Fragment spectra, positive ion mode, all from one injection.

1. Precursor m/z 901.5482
small peaks, below 5%	473.1853; 555.2052; 563.2263
mid-size peaks, 5-20%	499.2137; 517.2227; 529.2253 [C33H29N4O3+]; 573.2148 [C34H29N4O5+]; 623.2521 [C35H35N4O7+]
big peaks, above 20% of base peak	545.2189 [C33H29N4O4+]; 605.2405 [C35H33N4O6+]
Result: Likely formula C55H72N4O7 ([M+H]+, ion C55H73N4O7+). tR 7.6 min.
Possible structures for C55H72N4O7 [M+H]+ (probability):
- 30% C=Cc1c(C)c2cc3nc(c4c5[nH]c(cc6nc(cc1[nH]2)C(C=O)=C6CC)c(C)c5C(=O)C4(O)C(=O)OC)C(CCC(=O)OCC=C(C)CCCC(C)CCCC(C)CCCC(C)C)C3C
- 3% C=Cc1c(C)c2cc3nc(c4c5[nH]c(cc6nc(cc1[nH]2)C(C=O)=C6CC)c(C)c5C(=O)C4C(=O)OC)C(CCC(=O)OCC=C(C)CCCC(C)CCCC(C)CCCC(C)C)C3(C)O (in silico)
- 67% not listed

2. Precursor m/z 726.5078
small peaks, below 5%	97.1013; 112.9999; 117.0699; 131.0857 [C10H11+]; 137.1325; 145.1011; 147.1170 [C11H15+]; 149.1328 [C11H17+]; 159.1171; 161.1327 [C12H17+]; 163.1481; 173.1332; 175.1482; 261.2208 [C18H29O+]; 263.2372; 317.2481; 337.2748
mid-size peaks, 5-20%	79.0545 [C6H7+]; 83.0858 [C6H11+]; 91.0543 [C7H7+]; 105.0700 [C8H9+]; 107.0856 [C8H11+]; 109.1013 [C8H13+]; 119.0856 [C9H11+]; 121.1013 [C9H13+]; 123.1170 [C9H15+]; 133.1012 [C10H13+]; 135.1169 [C10H15+]; 169.0263 [C4H10O5P+]
big peaks, above 20% of base peak	81.0701 [C6H9+]; 93.0700 [C7H9+]; 95.0857 [C7H11+]; 597.4880
Result: [M+NH4]+ of C40H69O8P; a weak lead is CCC=CCC=CCC=CCCCCCCCC(=O)OC(COC(=O)CCCCCCCC=CCC=CCCCCC)COP(=O)(O)OC or something close to it. Class: Glycerophospholipids. tR 7.7 min.
Possible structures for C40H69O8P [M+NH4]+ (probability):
- 66% CCC=CCC=CCC=CCCCCCCCC(=O)OC(COC(=O)CCCCCCCC=CCC=CCCCCC)COP(=O)(O)OC
- 4% CCC=CCC=CCC=CCCCCCCCCCC(=O)OC(COC(=O)CCCCCCCC=CCC=CCCC)COP(=O)(O)OC
- 30% not listed

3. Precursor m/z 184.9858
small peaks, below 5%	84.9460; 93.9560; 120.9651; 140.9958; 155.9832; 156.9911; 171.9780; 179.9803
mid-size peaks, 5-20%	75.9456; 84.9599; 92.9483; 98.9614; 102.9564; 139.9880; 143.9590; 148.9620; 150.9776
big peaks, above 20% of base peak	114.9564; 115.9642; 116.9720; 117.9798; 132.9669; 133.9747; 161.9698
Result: Likely inorganic or metal-containing ion. tR 7.7 min.

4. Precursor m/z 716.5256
small peaks, below 5%	109.1010 [C8H13+]; 113.0005 [CH6O4P+]; 159.1182; 197.7885; 308.1894; 312.9043; 523.1005; 601.2093
mid-size peaks, 5-20%	79.0545 [C6H7+]; 83.0858 [C6H11+]; 85.1013 [C6H13+]; 93.0700 [C7H9+]; 107.0857 [C8H11+]; 121.1013 [C9H13+]; 587.5071
big peaks, above 20% of base peak	81.0700 [C6H9+]; 95.0858 [C7H11+]; 169.0260 [C4H10O5P+]; 573.4885 [C37H65O4+]
Result: Likely formula C39H71O8P ([M+NH4]+, ion C39H75NO8P+). Class: Glycerophospholipids. tR 7.6 min.
Possible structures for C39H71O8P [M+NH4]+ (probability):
- 30% CCC=CCC=CCC=CCCCCCCCC(=O)OC(COC(=O)CCCCCCCCCCCCCCC)COP(=O)(O)OCC
- 5% CCC=CCC=CCC=CCCCCCCCCCC(=O)OC(COC(=O)CCCCCCCCCCCCC)COP(=O)(O)OCC
- 4% CCC=CCC=CCC=CCCCCCCCC(=O)OCC(COP(=O)(O)OCC)OC(=O)CCCCCCCCCCCCCCC (in silico)
- 61% not listed

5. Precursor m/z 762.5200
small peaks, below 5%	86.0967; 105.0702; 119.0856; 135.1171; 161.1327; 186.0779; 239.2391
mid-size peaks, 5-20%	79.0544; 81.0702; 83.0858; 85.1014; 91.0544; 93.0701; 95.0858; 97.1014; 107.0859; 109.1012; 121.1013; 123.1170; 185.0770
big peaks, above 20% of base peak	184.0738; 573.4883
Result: Small ions: 123.1170 C9H15+, 121.1013 C9H13+, 109.1012 C8H13+, 107.0859 C8H11+, 97.1014 C7H13+, 95.0858 C7H11+, 93.0701 C7H9+, 91.0544 C7H7+, 85.1014 C6H13+, 83.0858 C6H11+, 81.0702 C6H9+, 79.0544 C6H7+. tR 7.7 min.

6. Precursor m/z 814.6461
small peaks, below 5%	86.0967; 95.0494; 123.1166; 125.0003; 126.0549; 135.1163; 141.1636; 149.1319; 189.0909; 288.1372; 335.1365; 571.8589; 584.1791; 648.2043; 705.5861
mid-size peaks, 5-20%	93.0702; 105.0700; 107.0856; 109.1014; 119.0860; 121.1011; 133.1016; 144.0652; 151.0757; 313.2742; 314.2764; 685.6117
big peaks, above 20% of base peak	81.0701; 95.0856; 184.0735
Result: Small ions: 144.0652 C6H10NO3+, 133.1016 C10H13+, 121.1011 C9H13+, 119.0860 C9H11+, 109.1014 C8H13+, 107.0856 C8H11+, 105.0700 C8H9+, 95.0856 C7H11+, 93.0702 C7H9+, 81.0701 C6H9+. tR 7.7 min.

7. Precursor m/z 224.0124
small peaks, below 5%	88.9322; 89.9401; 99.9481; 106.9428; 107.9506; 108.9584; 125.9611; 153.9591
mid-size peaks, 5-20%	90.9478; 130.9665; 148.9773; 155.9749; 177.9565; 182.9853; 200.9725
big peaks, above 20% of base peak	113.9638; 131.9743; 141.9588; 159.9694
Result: Likely inorganic or metal-containing ion. tR 7.8 min.

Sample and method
Species: Cucumis melo (melon)
MS platform: Q Exactive
Material: leaves
Treatment: co-inoculation Pseudomonas chlororaphis 1606 + Bacillus subtilis 3610
Time: 5 days
Data set: bacterized leaves
Accession: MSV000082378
